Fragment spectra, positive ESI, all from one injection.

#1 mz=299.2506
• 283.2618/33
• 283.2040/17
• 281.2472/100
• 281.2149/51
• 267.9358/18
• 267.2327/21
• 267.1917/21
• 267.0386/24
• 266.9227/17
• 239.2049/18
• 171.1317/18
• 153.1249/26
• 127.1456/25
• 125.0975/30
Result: No confident formula. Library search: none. RT 929 s.

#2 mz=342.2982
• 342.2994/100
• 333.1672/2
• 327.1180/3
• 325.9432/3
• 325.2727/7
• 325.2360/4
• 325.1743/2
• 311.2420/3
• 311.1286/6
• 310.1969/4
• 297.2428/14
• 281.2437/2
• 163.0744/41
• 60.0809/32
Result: Precursor loses NH3 to 325.2727. Fragments with one fitting formula: 60.0809 C3H10N+. No confident formula. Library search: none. RT 931 s.

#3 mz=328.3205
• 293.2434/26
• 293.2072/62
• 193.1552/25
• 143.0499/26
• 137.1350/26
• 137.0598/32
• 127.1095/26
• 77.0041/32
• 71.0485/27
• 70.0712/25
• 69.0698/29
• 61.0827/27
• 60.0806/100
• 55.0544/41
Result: Fragments with one fitting formula: 69.0698 C5H9+, 60.0806 C3H10N+, 55.0544 C4H7+. No confident formula. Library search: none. RT 933 s.

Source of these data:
Instrument: 6545 Q-TOF LC/MS
Study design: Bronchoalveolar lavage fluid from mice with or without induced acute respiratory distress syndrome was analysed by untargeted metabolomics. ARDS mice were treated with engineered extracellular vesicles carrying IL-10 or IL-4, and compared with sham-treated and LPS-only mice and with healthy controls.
Run details: run type: blank
Project: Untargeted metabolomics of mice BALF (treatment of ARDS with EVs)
